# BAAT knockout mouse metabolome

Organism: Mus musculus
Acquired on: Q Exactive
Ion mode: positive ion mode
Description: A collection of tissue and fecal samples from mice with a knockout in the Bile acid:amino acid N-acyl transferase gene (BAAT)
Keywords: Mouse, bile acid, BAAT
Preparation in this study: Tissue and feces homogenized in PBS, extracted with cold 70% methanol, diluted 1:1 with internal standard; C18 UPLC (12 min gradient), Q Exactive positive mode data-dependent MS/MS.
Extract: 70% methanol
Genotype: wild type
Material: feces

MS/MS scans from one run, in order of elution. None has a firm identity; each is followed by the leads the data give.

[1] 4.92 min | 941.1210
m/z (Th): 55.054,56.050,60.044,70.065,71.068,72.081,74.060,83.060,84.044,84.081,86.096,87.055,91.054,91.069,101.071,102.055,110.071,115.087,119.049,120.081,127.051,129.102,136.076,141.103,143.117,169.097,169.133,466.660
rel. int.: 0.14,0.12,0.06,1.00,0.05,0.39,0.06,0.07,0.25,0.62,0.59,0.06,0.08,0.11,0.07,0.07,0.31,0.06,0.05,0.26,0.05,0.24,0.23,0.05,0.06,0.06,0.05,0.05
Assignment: Fragments with one fitting formula: 169.133 C9H17N2O+, 141.103 C7H13N2O+, 136.076 C8H10NO+, 129.102 C6H13N2O+, 120.081 C8H10N+, 115.087 C5H11N2O+, 110.071 C5H8N3+, 102.055 C4H8NO2+, 101.071 C4H9N2O+, 91.054 C7H7+, 87.055 C3H7N2O+, 86.096 C5H12N+, 84.081 C5H10N+, 84.044 C4H6NO+, 83.060 C4H7N2+, 74.060 C3H8NO+, 72.081 C4H10N+, 70.065 C4H8N+, 60.044 C2H6NO+, 56.050 C3H6N+, 55.054 C4H7+. Commonly read as 136.076 (tyrosine immonium), 120.081 (phenylalanine immonium), 110.071 (histidine immonium), though other structures fit. No confident formula. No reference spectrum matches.

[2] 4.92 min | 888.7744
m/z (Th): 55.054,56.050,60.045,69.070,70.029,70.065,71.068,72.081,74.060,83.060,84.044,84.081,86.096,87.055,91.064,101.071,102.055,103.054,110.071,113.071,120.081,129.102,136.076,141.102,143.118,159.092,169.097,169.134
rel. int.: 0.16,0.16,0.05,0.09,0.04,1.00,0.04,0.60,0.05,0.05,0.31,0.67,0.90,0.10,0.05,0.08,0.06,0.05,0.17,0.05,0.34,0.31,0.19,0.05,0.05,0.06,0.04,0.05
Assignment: Fragments with one fitting formula: 159.092 C10H11N2+, 141.102 C7H13N2O+, 136.076 C8H10NO+, 129.102 C6H13N2O+, 120.081 C8H10N+, 110.071 C5H8N3+, 102.055 C4H8NO2+, 101.071 C4H9N2O+, 87.055 C3H7N2O+, 86.096 C5H12N+, 84.081 C5H10N+, 84.044 C4H6NO+, 72.081 C4H10N+, 70.065 C4H8N+, 69.070 C5H9+, 60.045 C2H6NO+, 56.050 C3H6N+, 55.054 C4H7+. Commonly read as 136.076 (tyrosine immonium), 120.081 (phenylalanine immonium), 110.071 (histidine immonium), though other structures fit. No confident formula. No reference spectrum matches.

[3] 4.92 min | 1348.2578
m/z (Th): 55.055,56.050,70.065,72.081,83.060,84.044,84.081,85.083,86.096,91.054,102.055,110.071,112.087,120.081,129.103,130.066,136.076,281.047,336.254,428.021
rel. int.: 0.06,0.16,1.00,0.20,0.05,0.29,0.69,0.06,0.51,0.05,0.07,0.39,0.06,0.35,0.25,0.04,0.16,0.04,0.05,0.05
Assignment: Fragments with one fitting formula: 136.076 C8H10NO+, 129.103 C6H13N2O+, 120.081 C8H10N+, 110.071 C5H8N3+, 102.055 C4H8NO2+, 86.096 C5H12N+, 84.081 C5H10N+, 84.044 C4H6NO+, 83.060 C4H7N2+, 72.081 C4H10N+, 70.065 C4H8N+, 56.050 C3H6N+, 55.055 C4H7+. Commonly read as 136.076 (tyrosine immonium), 120.081 (phenylalanine immonium), 110.071 (histidine immonium), though other structures fit. No confident formula. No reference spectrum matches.

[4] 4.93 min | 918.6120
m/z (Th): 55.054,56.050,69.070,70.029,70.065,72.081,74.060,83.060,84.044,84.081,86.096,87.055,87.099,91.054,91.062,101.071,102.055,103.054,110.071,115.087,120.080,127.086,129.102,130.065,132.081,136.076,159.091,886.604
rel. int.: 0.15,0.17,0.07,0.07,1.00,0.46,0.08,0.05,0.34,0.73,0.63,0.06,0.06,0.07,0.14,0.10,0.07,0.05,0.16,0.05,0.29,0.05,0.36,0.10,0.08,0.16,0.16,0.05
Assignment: Fragments with one fitting formula: 159.091 C10H11N2+, 136.076 C8H10NO+, 132.081 C9H10N+, 130.065 C9H8N+, 129.102 C6H13N2O+, 120.080 C8H10N+, 115.087 C5H11N2O+, 110.071 C5H8N3+, 103.054 C8H7+, 102.055 C4H8NO2+, 101.071 C4H9N2O+, 91.054 C7H7+, 87.055 C3H7N2O+, 86.096 C5H12N+, 84.081 C5H10N+, 84.044 C4H6NO+, 83.060 C4H7N2+, 74.060 C3H8NO+, 72.081 C4H10N+, 70.065 C4H8N+, 70.029 C3H4NO+, 69.070 C5H9+, 56.050 C3H6N+, 55.054 C4H7+. Commonly read as 159.091 (tryptophan immonium), 136.076 (tyrosine immonium), 120.080 (phenylalanine immonium), though other structures fit. No confident formula. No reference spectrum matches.

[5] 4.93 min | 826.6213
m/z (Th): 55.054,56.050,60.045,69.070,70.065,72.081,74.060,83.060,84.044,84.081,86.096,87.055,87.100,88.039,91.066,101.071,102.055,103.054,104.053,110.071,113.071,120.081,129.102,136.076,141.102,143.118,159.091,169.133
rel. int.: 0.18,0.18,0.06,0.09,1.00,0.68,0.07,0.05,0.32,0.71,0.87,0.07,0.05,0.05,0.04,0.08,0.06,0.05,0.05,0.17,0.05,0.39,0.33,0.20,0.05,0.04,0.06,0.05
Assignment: Fragments with one fitting formula: 159.091 C10H11N2+, 141.102 C7H13N2O+, 136.076 C8H10NO+, 129.102 C6H13N2O+, 120.081 C8H10N+, 110.071 C5H8N3+, 103.054 C8H7+, 102.055 C4H8NO2+, 101.071 C4H9N2O+, 87.055 C3H7N2O+, 86.096 C5H12N+, 84.081 C5H10N+, 84.044 C4H6NO+, 74.060 C3H8NO+, 72.081 C4H10N+, 70.065 C4H8N+, 69.070 C5H9+, 60.045 C2H6NO+, 56.050 C3H6N+, 55.054 C4H7+. Commonly read as 136.076 (tyrosine immonium), 120.081 (phenylalanine immonium), 110.071 (histidine immonium), though other structures fit. No confident formula. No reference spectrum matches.

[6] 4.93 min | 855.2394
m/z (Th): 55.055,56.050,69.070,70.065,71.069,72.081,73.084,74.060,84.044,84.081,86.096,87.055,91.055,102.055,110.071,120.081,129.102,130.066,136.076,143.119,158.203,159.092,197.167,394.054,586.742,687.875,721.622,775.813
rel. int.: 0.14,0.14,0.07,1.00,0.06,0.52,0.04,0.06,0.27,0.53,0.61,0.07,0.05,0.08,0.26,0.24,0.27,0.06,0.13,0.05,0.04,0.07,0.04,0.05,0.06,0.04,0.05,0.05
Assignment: Fragments with one fitting formula: 159.092 C10H11N2+, 136.076 C8H10NO+, 130.066 C9H8N+, 129.102 C6H13N2O+, 120.081 C8H10N+, 110.071 C5H8N3+, 102.055 C4H8NO2+, 87.055 C3H7N2O+, 86.096 C5H12N+, 84.081 C5H10N+, 84.044 C4H6NO+, 74.060 C3H8NO+, 72.081 C4H10N+, 70.065 C4H8N+, 69.070 C5H9+, 56.050 C3H6N+, 55.055 C4H7+. Commonly read as 120.081 (phenylalanine immonium), 110.071 (histidine immonium), 86.096 (leucine or isoleucine immonium), though other structures fit. No confident formula. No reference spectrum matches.

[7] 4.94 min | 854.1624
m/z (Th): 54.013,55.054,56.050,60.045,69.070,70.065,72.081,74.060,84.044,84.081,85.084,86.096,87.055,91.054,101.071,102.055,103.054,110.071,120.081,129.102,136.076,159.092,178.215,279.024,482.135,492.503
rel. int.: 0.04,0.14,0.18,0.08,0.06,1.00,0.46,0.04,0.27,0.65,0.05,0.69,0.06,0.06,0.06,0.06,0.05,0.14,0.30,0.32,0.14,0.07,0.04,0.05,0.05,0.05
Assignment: Fragments with one fitting formula: 159.092 C10H11N2+, 136.076 C8H10NO+, 129.102 C6H13N2O+, 120.081 C8H10N+, 110.071 C5H8N3+, 102.055 C4H8NO2+, 101.071 C4H9N2O+, 91.054 C7H7+, 87.055 C3H7N2O+, 86.096 C5H12N+, 84.081 C5H10N+, 84.044 C4H6NO+, 72.081 C4H10N+, 70.065 C4H8N+, 69.070 C5H9+, 60.045 C2H6NO+, 56.050 C3H6N+, 55.054 C4H7+. Commonly read as 120.081 (phenylalanine immonium), 86.096 (leucine or isoleucine immonium), 84.081 (lysine or pipecolate immonium), though other structures fit. No confident formula. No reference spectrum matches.

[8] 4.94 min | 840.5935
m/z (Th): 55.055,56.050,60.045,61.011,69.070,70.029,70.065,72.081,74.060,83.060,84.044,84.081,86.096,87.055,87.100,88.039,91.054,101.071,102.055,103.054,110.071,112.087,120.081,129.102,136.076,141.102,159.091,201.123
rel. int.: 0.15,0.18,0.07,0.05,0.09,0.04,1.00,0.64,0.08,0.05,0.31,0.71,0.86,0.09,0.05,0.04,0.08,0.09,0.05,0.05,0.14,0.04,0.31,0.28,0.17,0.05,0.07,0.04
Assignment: Fragments with one fitting formula: 159.091 C10H11N2+, 141.102 C7H13N2O+, 136.076 C8H10NO+, 129.102 C6H13N2O+, 120.081 C8H10N+, 110.071 C5H8N3+, 102.055 C4H8NO2+, 101.071 C4H9N2O+, 91.054 C7H7+, 87.055 C3H7N2O+, 86.096 C5H12N+, 84.081 C5H10N+, 84.044 C4H6NO+, 74.060 C3H8NO+, 72.081 C4H10N+, 70.065 C4H8N+, 69.070 C5H9+, 60.045 C2H6NO+, 56.050 C3H6N+, 55.055 C4H7+. Commonly read as 136.076 (tyrosine immonium), 120.081 (phenylalanine immonium), 86.096 (leucine or isoleucine immonium), though other structures fit. No confident formula. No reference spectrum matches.

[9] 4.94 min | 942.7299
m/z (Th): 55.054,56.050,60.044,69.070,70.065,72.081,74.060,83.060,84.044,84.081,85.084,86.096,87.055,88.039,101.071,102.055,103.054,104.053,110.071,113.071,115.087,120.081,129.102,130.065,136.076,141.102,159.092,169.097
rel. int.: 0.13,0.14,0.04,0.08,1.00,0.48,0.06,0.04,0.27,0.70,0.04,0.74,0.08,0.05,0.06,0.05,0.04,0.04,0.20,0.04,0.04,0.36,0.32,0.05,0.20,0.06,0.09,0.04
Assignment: Fragments with one fitting formula: 159.092 C10H11N2+, 141.102 C7H13N2O+, 136.076 C8H10NO+, 129.102 C6H13N2O+, 120.081 C8H10N+, 110.071 C5H8N3+, 101.071 C4H9N2O+, 87.055 C3H7N2O+, 86.096 C5H12N+, 84.081 C5H10N+, 84.044 C4H6NO+, 74.060 C3H8NO+, 72.081 C4H10N+, 70.065 C4H8N+, 69.070 C5H9+, 56.050 C3H6N+, 55.054 C4H7+. Commonly read as 136.076 (tyrosine immonium), 120.081 (phenylalanine immonium), 110.071 (histidine immonium), though other structures fit. No confident formula. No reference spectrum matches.

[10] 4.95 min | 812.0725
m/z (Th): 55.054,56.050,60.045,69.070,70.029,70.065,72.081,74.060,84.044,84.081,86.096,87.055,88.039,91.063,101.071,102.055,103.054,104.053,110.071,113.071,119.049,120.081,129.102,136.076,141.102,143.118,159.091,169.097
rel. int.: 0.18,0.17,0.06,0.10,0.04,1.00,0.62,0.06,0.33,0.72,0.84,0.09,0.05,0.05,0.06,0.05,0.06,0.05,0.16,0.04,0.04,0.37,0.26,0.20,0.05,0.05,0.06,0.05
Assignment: Fragments with one fitting formula: 159.091 C10H11N2+, 136.076 C8H10NO+, 129.102 C6H13N2O+, 120.081 C8H10N+, 110.071 C5H8N3+, 103.054 C8H7+, 102.055 C4H8NO2+, 101.071 C4H9N2O+, 87.055 C3H7N2O+, 86.096 C5H12N+, 84.081 C5H10N+, 84.044 C4H6NO+, 74.060 C3H8NO+, 72.081 C4H10N+, 70.065 C4H8N+, 69.070 C5H9+, 60.045 C2H6NO+, 56.050 C3H6N+, 55.054 C4H7+. Commonly read as 136.076 (tyrosine immonium), 120.081 (phenylalanine immonium), 110.071 (histidine immonium), though other structures fit. No confident formula. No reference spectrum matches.

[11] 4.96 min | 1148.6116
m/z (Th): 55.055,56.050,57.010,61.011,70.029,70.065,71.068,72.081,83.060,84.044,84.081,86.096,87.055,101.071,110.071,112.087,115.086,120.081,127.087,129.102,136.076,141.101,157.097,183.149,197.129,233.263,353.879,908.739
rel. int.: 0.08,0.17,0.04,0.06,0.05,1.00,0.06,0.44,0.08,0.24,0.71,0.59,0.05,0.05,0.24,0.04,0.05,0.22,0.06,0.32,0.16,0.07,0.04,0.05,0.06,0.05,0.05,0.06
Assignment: Fragments with one fitting formula: 136.076 C8H10NO+, 129.102 C6H13N2O+, 127.087 C6H11N2O+, 120.081 C8H10N+, 110.071 C5H8N3+, 101.071 C4H9N2O+, 86.096 C5H12N+, 84.081 C5H10N+, 84.044 C4H6NO+, 83.060 C4H7N2+, 72.081 C4H10N+, 70.065 C4H8N+, 56.050 C3H6N+, 55.055 C4H7+. Commonly read as 136.076 (tyrosine immonium), 120.081 (phenylalanine immonium), 110.071 (histidine immonium), though other structures fit. No confident formula. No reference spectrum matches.

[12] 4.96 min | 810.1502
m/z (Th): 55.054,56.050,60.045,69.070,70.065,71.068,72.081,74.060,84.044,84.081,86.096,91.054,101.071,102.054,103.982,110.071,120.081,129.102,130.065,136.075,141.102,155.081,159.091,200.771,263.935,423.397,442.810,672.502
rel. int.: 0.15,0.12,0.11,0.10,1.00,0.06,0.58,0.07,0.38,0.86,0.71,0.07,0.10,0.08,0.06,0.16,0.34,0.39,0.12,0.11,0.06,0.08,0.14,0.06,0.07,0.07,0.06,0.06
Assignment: Fragments with one fitting formula: 159.091 C10H11N2+, 155.081 C7H11N2O2+, 141.102 C7H13N2O+, 136.075 C8H10NO+, 130.065 C9H8N+, 129.102 C6H13N2O+, 120.081 C8H10N+, 110.071 C5H8N3+, 102.054 C4H8NO2+, 101.071 C4H9N2O+, 91.054 C7H7+, 86.096 C5H12N+, 84.081 C5H10N+, 84.044 C4H6NO+, 74.060 C3H8NO+, 72.081 C4H10N+, 70.065 C4H8N+, 69.070 C5H9+, 60.045 C2H6NO+, 56.050 C3H6N+, 55.054 C4H7+. Commonly read as 120.081 (phenylalanine immonium), 110.071 (histidine immonium), 86.096 (leucine or isoleucine immonium), though other structures fit. No confident formula. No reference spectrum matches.

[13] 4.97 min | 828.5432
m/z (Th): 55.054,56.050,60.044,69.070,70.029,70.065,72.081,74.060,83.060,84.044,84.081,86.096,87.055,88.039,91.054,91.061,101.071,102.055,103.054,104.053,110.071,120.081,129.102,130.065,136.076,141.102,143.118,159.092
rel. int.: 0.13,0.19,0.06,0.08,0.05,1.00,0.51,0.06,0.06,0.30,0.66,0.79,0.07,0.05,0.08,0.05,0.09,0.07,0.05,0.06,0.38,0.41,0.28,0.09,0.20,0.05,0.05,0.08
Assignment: Fragments with one fitting formula: 159.092 C10H11N2+, 141.102 C7H13N2O+, 136.076 C8H10NO+, 130.065 C9H8N+, 129.102 C6H13N2O+, 120.081 C8H10N+, 110.071 C5H8N3+, 103.054 C8H7+, 102.055 C4H8NO2+, 101.071 C4H9N2O+, 91.054 C7H7+, 87.055 C3H7N2O+, 86.096 C5H12N+, 84.081 C5H10N+, 84.044 C4H6NO+, 83.060 C4H7N2+, 74.060 C3H8NO+, 72.081 C4H10N+, 70.065 C4H8N+, 69.070 C5H9+, 60.044 C2H6NO+, 56.050 C3H6N+, 55.054 C4H7+. Commonly read as 136.076 (tyrosine immonium), 120.081 (phenylalanine immonium), 110.071 (histidine immonium), though other structures fit. No confident formula. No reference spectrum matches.

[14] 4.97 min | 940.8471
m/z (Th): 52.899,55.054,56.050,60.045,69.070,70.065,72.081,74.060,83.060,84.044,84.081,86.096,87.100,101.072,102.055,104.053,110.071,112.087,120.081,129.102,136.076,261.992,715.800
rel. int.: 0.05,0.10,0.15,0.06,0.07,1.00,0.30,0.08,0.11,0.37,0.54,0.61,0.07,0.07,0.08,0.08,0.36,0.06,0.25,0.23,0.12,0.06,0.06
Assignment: Fragments with one fitting formula: 136.076 C8H10NO+, 129.102 C6H13N2O+, 120.081 C8H10N+, 110.071 C5H8N3+, 102.055 C4H8NO2+, 86.096 C5H12N+, 84.081 C5H10N+, 84.044 C4H6NO+, 83.060 C4H7N2+, 74.060 C3H8NO+, 72.081 C4H10N+, 70.065 C4H8N+, 69.070 C5H9+, 60.045 C2H6NO+, 56.050 C3H6N+, 55.054 C4H7+. Commonly read as 120.081 (phenylalanine immonium), 110.071 (histidine immonium), 86.096 (leucine or isoleucine immonium), though other structures fit. No confident formula. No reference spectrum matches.

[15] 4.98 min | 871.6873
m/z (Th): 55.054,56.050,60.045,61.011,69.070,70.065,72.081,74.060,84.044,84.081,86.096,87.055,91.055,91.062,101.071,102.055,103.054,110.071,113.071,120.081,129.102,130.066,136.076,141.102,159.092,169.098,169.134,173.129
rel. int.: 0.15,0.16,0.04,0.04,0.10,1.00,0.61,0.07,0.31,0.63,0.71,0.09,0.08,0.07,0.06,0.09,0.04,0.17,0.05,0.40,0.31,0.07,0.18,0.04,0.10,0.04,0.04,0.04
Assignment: Fragments with one fitting formula: 159.092 C10H11N2+, 136.076 C8H10NO+, 130.066 C9H8N+, 129.102 C6H13N2O+, 120.081 C8H10N+, 110.071 C5H8N3+, 102.055 C4H8NO2+, 101.071 C4H9N2O+, 91.055 C7H7+, 87.055 C3H7N2O+, 86.096 C5H12N+, 84.081 C5H10N+, 84.044 C4H6NO+, 74.060 C3H8NO+, 72.081 C4H10N+, 70.065 C4H8N+, 69.070 C5H9+, 56.050 C3H6N+, 55.054 C4H7+. Commonly read as 136.076 (tyrosine immonium), 120.081 (phenylalanine immonium), 110.071 (histidine immonium), though other structures fit. No confident formula. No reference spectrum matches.

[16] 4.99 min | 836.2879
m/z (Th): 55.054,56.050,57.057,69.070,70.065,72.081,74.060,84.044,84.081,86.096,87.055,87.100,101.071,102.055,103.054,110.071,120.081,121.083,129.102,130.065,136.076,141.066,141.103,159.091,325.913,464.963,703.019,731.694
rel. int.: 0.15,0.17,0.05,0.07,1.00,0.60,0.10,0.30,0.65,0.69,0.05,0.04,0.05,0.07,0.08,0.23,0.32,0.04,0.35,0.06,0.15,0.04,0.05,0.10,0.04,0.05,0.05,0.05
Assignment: Fragments with one fitting formula: 159.091 C10H11N2+, 136.076 C8H10NO+, 130.065 C9H8N+, 129.102 C6H13N2O+, 120.081 C8H10N+, 110.071 C5H8N3+, 103.054 C8H7+, 102.055 C4H8NO2+, 101.071 C4H9N2O+, 86.096 C5H12N+, 84.081 C5H10N+, 84.044 C4H6NO+, 74.060 C3H8NO+, 72.081 C4H10N+, 70.065 C4H8N+, 69.070 C5H9+, 56.050 C3H6N+, 55.054 C4H7+. Commonly read as 136.076 (tyrosine immonium), 120.081 (phenylalanine immonium), 110.071 (histidine immonium), though other structures fit. No confident formula. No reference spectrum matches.

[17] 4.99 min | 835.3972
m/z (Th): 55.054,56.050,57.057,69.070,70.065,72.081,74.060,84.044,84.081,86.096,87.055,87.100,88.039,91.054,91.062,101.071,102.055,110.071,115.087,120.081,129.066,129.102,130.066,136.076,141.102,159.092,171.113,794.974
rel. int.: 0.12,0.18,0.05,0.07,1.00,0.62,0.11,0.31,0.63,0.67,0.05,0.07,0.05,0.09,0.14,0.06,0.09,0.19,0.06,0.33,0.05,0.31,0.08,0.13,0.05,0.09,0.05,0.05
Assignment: Fragments with one fitting formula: 159.092 C10H11N2+, 136.076 C8H10NO+, 129.102 C6H13N2O+, 120.081 C8H10N+, 115.087 C5H11N2O+, 102.055 C4H8NO2+, 101.071 C4H9N2O+, 91.054 C7H7+, 88.039 C3H6NO2+, 86.096 C5H12N+, 84.081 C5H10N+, 84.044 C4H6NO+, 74.060 C3H8NO+, 72.081 C4H10N+, 70.065 C4H8N+, 69.070 C5H9+, 56.050 C3H6N+, 55.054 C4H7+. Commonly read as 120.081 (phenylalanine immonium), 86.096 (leucine or isoleucine immonium), 84.081 (lysine or pipecolate immonium), though other structures fit. No confident formula. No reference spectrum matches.

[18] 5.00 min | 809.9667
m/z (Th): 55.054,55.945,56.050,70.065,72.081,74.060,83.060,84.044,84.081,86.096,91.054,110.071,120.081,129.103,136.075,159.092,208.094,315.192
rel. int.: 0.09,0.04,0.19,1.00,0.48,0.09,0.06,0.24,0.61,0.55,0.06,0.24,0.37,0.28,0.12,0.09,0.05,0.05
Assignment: Fragments with one fitting formula: 159.092 C10H11N2+, 129.103 C6H13N2O+, 120.081 C8H10N+, 110.071 C5H8N3+, 91.054 C7H7+, 86.096 C5H12N+, 84.081 C5H10N+, 84.044 C4H6NO+, 83.060 C4H7N2+, 74.060 C3H8NO+, 72.081 C4H10N+, 70.065 C4H8N+, 56.050 C3H6N+, 55.054 C4H7+. Commonly read as 120.081 (phenylalanine immonium), 110.071 (histidine immonium), 86.096 (leucine or isoleucine immonium), though other structures fit. No confident formula. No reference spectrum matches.

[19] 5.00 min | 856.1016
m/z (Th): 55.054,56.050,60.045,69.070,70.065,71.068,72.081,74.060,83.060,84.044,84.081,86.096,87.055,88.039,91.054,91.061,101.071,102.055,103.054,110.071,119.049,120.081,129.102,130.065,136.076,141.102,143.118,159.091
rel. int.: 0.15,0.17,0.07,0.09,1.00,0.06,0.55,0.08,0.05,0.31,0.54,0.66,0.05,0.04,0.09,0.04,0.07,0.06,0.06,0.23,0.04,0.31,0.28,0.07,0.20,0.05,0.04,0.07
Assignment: Fragments with one fitting formula: 159.091 C10H11N2+, 136.076 C8H10NO+, 130.065 C9H8N+, 129.102 C6H13N2O+, 120.081 C8H10N+, 110.071 C5H8N3+, 103.054 C8H7+, 102.055 C4H8NO2+, 101.071 C4H9N2O+, 91.054 C7H7+, 86.096 C5H12N+, 84.081 C5H10N+, 84.044 C4H6NO+, 74.060 C3H8NO+, 72.081 C4H10N+, 70.065 C4H8N+, 69.070 C5H9+, 60.045 C2H6NO+, 56.050 C3H6N+, 55.054 C4H7+. Commonly read as 136.076 (tyrosine immonium), 120.081 (phenylalanine immonium), 110.071 (histidine immonium), though other structures fit. No confident formula. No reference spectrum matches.
